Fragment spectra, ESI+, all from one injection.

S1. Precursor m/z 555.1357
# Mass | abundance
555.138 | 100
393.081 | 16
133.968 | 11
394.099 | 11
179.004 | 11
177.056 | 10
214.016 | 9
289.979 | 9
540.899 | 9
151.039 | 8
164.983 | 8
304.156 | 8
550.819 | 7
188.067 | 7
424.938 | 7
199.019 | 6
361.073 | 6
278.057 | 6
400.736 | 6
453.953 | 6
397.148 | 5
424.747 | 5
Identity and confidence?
Neutral losses: C6H10O5 to 393.081. No confident formula. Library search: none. Observed at 1.3 min.

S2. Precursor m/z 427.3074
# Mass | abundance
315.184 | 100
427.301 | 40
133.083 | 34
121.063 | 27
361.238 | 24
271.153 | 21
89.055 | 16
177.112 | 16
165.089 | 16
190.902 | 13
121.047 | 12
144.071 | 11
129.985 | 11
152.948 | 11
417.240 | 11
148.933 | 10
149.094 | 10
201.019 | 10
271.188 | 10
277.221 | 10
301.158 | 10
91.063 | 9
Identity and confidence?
Tentative composition C24H43O6+. This ion alone may not settle the call. Much of the strong signal is not assigned to this ion. Observed at 13.6 min.

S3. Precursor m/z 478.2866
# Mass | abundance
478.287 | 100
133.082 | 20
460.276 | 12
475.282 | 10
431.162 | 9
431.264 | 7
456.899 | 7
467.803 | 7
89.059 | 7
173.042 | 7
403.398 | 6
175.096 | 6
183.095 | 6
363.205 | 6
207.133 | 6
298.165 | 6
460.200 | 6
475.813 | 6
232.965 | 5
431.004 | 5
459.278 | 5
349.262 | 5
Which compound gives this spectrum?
Neutral losses: H2O to 460.276. By mass alone: 89.059 C4H9O2+. Commonly read as 89.059 (polyethylene glycol unit), though other structures fit. No confident formula. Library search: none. Observed at 8.5 min.

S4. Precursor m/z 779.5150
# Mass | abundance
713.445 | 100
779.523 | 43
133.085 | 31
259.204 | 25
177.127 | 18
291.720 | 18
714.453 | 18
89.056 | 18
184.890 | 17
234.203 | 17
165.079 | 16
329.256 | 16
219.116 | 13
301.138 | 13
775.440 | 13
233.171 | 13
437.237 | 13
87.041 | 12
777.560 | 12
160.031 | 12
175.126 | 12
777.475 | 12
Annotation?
Tentative composition C40H75O14+. This ion alone may not settle the call. Observed at 12.5 min.
Peaks:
  713.445 C38H65O12+ (C2H10O2 lost)
  437.237 C20H37O10+
  259.204 C18H27O+
  219.116 C17H15+
  177.127 C12H17O+

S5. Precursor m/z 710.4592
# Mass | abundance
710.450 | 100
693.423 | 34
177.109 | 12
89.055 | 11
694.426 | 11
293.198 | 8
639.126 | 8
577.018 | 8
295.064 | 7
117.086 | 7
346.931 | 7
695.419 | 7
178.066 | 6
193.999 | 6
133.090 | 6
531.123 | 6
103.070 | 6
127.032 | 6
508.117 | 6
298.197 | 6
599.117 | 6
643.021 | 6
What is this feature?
Tentative composition C31H68NO16+. This scan alone may not settle the call. Observed at 3.1 min.

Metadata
Species: Citrus sinensis
Instrument: maXis 4G
Extract: ethanol (100%)
Material: leaf
Data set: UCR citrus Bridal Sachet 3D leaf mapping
